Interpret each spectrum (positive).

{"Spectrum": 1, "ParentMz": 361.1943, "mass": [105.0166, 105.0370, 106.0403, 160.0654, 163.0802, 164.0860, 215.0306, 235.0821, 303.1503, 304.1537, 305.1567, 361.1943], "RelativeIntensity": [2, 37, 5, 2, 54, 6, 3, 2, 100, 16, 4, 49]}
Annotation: Best ion formula, uncertain: C19H26N3O4+. The selected precursor is its M+1 isotope peak. Retention time: 2.7 min.

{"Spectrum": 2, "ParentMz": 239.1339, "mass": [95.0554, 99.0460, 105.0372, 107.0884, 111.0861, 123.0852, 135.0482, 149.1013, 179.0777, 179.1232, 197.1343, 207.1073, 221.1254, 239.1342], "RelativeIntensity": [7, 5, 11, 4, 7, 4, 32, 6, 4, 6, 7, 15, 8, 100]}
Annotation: Losses from the precursor: CH4O to 207.1073. Retention time: 2.9 min.

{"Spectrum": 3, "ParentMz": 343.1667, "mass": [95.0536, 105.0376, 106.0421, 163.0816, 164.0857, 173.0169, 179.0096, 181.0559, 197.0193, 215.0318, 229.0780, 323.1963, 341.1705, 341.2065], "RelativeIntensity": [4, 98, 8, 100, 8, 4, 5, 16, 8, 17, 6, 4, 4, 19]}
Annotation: Best ion formula, uncertain: C19H23N2O4+. A better scan would help confirm this. Some main peaks are unassigned, so the spectrum may be mixed. Retention time: 3.2 min.

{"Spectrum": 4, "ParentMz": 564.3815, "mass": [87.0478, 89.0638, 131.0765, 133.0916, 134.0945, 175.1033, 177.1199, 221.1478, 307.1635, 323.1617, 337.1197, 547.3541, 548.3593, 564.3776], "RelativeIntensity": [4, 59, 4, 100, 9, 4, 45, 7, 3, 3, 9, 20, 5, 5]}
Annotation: Best ion formula, uncertain: C28H54NO10+. The call may need more than this one scan. Some main peaks are unassigned, so the spectrum may be mixed. Retention time: 3.3 min.

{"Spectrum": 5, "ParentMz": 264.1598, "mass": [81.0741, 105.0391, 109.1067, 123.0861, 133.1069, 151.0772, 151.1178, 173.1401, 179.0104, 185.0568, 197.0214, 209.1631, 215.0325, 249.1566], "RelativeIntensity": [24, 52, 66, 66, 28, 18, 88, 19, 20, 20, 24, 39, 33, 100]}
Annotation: Best ion formula, uncertain: C15H22NO3+. This ion alone may not settle the call. Some main peaks are unassigned, so the spectrum may be mixed. Retention time: 3.4 min.

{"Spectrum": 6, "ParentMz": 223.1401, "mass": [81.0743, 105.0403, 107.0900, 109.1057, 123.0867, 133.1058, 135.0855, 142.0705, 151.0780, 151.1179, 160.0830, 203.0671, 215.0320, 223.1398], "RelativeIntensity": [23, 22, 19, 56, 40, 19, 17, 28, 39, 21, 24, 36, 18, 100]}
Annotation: No annotation. Retention time: 3.4 min.

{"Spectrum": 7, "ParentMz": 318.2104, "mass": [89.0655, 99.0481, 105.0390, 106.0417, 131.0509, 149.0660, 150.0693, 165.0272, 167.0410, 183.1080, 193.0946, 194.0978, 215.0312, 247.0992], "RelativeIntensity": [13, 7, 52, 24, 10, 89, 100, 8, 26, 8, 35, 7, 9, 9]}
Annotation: Best ion formula, uncertain: C19H28NO3+. A better scan would help confirm this. Some main peaks are unassigned, so the spectrum may be mixed. Retention time: 3.5 min.

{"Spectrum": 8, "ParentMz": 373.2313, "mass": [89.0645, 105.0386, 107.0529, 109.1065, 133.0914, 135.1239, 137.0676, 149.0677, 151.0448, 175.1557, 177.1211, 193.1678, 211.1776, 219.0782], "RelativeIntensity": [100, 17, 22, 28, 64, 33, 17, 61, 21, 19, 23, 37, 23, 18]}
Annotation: Losses from the precursor: C6H10O5 to 211.1776, C6H12O6 to 193.1678. Retention time: 3.6 min.

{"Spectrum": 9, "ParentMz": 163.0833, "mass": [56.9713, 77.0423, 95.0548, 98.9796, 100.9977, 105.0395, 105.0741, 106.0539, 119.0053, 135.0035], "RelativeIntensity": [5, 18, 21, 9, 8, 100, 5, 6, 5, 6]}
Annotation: Candidate ion formulas, none certain: C4H11N4O3+ 0.09. Retention time: 3.8 min.

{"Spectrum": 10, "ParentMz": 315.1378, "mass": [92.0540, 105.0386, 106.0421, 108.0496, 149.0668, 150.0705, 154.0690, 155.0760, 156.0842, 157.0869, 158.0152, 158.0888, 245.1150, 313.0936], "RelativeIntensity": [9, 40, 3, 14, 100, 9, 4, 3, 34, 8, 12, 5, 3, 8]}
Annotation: Candidate ion formulas, none certain: C14H23N2O4S+ 0.11. Retention time: 3.9 min.

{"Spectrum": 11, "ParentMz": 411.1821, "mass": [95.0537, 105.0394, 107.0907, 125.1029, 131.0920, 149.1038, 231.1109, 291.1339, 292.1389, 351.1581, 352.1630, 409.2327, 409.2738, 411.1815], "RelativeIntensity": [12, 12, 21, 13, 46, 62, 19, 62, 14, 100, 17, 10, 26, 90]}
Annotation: Losses from the precursor: C2H4O2 to 351.1581. Retention time: 4.4 min.

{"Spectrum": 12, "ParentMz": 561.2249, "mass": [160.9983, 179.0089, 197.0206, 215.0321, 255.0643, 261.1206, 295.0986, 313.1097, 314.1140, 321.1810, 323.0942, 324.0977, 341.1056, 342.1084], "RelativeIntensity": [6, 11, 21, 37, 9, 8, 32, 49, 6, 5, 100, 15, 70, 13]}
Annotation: Candidate ion formulas, none certain: C31H33N2O8+ 0.26. Retention time: 4.6 min.

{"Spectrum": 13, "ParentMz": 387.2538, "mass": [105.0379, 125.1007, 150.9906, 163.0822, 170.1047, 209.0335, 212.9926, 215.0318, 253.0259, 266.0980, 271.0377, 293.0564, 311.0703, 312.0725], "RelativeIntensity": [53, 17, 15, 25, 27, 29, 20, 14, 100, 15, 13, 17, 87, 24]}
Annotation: Best ion formula, uncertain: C24H35O4+. A better scan would help confirm this. Some main peaks are unassigned, so the spectrum may be mixed. Retention time: 4.7 min.

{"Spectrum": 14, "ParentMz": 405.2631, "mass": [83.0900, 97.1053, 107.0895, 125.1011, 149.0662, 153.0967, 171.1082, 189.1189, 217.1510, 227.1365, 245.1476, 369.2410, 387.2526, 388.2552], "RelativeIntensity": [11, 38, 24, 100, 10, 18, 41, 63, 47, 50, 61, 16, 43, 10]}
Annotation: Best ion formula, uncertain: C24H37O5+. A better scan would help confirm this. Some main peaks are unassigned, so the spectrum may be mixed. Retention time: 4.7 min.

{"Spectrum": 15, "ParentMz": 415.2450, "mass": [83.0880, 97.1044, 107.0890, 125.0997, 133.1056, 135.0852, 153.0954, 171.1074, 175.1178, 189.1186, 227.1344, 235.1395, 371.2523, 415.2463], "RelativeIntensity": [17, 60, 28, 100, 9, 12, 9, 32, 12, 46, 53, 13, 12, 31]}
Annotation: Best ion formula, uncertain: C23H36NaO5+. This ion alone may not settle the call. Some main peaks are unassigned, so the spectrum may be mixed. Retention time: 4.9 min.

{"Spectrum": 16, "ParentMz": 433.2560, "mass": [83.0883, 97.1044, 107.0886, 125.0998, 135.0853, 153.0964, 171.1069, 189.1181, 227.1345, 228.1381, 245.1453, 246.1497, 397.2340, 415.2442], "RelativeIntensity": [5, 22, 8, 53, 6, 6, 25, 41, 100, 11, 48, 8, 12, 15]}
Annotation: Losses from the precursor: H2O to 415.2442, 2 H2O to 397.2340. Retention time: 4.9 min.

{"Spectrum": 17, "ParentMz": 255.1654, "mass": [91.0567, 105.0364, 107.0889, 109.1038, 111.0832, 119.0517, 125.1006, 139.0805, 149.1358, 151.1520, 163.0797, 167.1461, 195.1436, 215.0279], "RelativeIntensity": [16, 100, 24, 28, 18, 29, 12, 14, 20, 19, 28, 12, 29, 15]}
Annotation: Losses from the precursor: C2H4O2 to 195.1436. Retention time: 5.0 min.

{"Spectrum": 18, "ParentMz": 583.2495, "mass": [143.0886, 159.1205, 183.1223, 201.1322, 261.1553, 283.1354, 343.1579, 403.1817, 463.2034, 464.2096, 523.2272, 524.2314, 581.3772, 583.2487], "RelativeIntensity": [24, 6, 7, 26, 7, 7, 14, 24, 42, 10, 76, 22, 6, 100], "annotation": ["", "", "C8H15N4O+", "", "C10H21N4O4+", "C18H19O3+", "", "", "", "", "C32H31N2O5+ loss of CH4N2O", "", "", ""]}
Annotation: Best ion formula, uncertain: C33H35N4O6+. A better scan would help confirm this. Confidence 0.64. Retention time: 5.1 min.

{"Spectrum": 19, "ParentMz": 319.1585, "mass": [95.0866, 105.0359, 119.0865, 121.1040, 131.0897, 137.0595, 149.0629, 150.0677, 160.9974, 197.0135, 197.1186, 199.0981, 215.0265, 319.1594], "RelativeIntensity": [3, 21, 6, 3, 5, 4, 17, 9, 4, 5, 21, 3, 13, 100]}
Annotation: Fragments with one fitting formula: 95.0866 C7H11+. Retention time: 5.1 min.

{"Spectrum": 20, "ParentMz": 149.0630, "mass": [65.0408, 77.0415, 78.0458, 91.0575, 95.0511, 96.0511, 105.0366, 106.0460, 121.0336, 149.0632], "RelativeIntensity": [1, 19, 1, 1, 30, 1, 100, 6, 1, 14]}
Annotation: Candidate ion formulas, none certain: C6H13O2S+ 0.82. If C6H13O2S+: fragments: 105.0366 C4H9OS+, 95.0511 C6H7O+, 77.0415 C3H9S+. Retention time: 5.1 min.

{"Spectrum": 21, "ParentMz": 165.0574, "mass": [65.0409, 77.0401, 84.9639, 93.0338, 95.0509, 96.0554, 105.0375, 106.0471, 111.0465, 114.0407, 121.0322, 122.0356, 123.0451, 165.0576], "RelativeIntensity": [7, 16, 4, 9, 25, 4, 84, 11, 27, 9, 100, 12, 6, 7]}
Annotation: Losses from the precursor: C2H4O2 to 105.0375. Fragments with one fitting formula: 95.0509 C6H7O+. Candidate ion formulas, none certain: C6H13O3S+ 0.20. Retention time: 5.2 min.

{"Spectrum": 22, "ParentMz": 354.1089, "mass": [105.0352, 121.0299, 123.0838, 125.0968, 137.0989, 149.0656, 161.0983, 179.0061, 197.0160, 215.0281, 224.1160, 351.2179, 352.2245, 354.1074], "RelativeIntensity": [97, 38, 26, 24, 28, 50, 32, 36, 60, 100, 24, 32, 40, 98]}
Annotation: Candidate ion formulas, none certain: C16H18F2N3O2S+ 0.86. The first would be C16H17F2N3O2S as [M+H]+. If C16H18F2N3O2S+: main product ions: 224.1160 C14H14N3+, 137.0989 C6H14FO2+, 125.0968 C8H13O+, 121.0299 C7H5O2+. Retention time: 5.3 min.

{"Spectrum": 23, "ParentMz": 669.2820, "mass": [169.1038, 227.1461, 228.1491, 287.1680, 369.1720, 429.1964, 489.2168, 490.2201, 549.2381, 550.2418, 609.2594, 610.2629, 611.2645, 669.2821], "RelativeIntensity": [11, 25, 5, 6, 6, 9, 17, 5, 30, 10, 55, 18, 5, 100], "annotation": ["", "C16H19O+", "", "C18H23O3+", "", "C17H33O12+", "C19H37O14+ loss of C11H9NaO", "", "", "", "", "", "", "C30H46NaO15+ precursor"]}
Annotation: Best ion formula, uncertain: C30H46NaO15+. A better scan would help confirm this. Confidence 0.65. Retention time: 5.3 min.

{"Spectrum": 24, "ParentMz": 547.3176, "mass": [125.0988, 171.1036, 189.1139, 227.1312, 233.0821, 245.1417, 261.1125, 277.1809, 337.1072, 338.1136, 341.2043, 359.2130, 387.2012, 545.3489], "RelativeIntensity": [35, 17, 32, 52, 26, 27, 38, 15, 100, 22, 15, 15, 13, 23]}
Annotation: Candidate ion formulas, none certain: C33H43N2O5+ 0.18. Retention time: 5.3 min.

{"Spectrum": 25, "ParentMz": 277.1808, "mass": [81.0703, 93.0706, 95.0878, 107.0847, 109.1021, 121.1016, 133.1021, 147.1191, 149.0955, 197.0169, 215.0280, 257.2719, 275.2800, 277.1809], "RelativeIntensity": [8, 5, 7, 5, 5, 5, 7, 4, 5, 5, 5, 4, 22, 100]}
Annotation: The ion is C17H25O3+. A better scan would help confirm this. Retention time: 5.4 min.

{"Spectrum": 26, "ParentMz": 458.2437, "mass": [105.0345, 123.0812, 149.0620, 150.0651, 159.1175, 163.0770, 164.0803, 215.0229, 243.0856, 245.1406, 261.1353, 269.1420, 334.1033, 347.1151], "RelativeIntensity": [50, 8, 96, 9, 8, 100, 10, 7, 13, 9, 11, 9, 10, 9], "annotation": ["C7H5O+", "C8H11O+", "", "", "C12H15+", "C10H11O2+", "", "", "C11H15O6+", "C12H21O5+", "C12H21O6+ loss of C10H15NO3", "C14H21O5+ loss of C8H15NO4", "", ""]}
Annotation: Ion C22H36NO9+, likely [M+NH4]+ of C22H32O9; structure open. A better scan would help confirm this. Confidence 0.72. Retention time: 5.4 min.

{"Spectrum": 27, "ParentMz": 247.1566, "mass": [71.0144, 89.0245, 99.0093, 105.0337, 117.0189, 135.0314, 149.0484, 155.0748, 162.9940, 197.0155, 201.0453, 215.0240, 219.0580, 237.0681], "RelativeIntensity": [33, 100, 54, 6, 9, 4, 6, 4, 5, 10, 4, 21, 6, 9], "annotation": ["C3H3O2+ loss of C9H20O3", "C3H5O3+ loss of C9H18O2", "C4H3O3+ loss of C8H20O2", "C7H5O+ loss of C5H18O4", "C4H5O4+ loss of C8H18O", "", "", "", "", "", "", "", "", ""]}
Annotation: Ion C12H23O5+, likely [M+H]+ of C12H22O5; structure open. A better scan would help confirm this. Confidence 0.86. Retention time: 5.4 min.
Chance of each structure for C12H22O5 [M+H]+: dibutyl (s)-malate, CCCCOC(=O)CC(O)C(=O)OCCCC, p=10%; other, p=90%

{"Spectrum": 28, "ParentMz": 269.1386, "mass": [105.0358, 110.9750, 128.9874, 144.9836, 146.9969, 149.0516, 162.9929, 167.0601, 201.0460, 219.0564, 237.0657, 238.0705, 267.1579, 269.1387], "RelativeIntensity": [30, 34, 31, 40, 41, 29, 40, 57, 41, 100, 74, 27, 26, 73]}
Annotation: Probably not a sample metabolite as such: calcium adduct ion, CaC8H25N2O5+. Confidence 0.68. Retention time: 5.4 min.

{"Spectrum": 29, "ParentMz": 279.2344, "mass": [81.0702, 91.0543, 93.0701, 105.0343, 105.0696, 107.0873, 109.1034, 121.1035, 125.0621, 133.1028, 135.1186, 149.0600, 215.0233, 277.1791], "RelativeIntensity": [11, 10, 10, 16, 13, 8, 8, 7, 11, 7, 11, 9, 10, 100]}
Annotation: Best ion formula, uncertain: C18H31O2+. Some main peaks are unassigned, so the spectrum may be mixed. Retention time: 5.5 min.

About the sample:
Organism or sample type: Homo sapiens
MS platform: maXis
Preparation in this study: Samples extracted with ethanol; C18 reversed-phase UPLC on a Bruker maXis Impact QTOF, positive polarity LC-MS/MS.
This injection: method: C18 RP-UPLC maXis Impact positive mode; material: oral cavity swab; clinical group: healthy late preterm infant
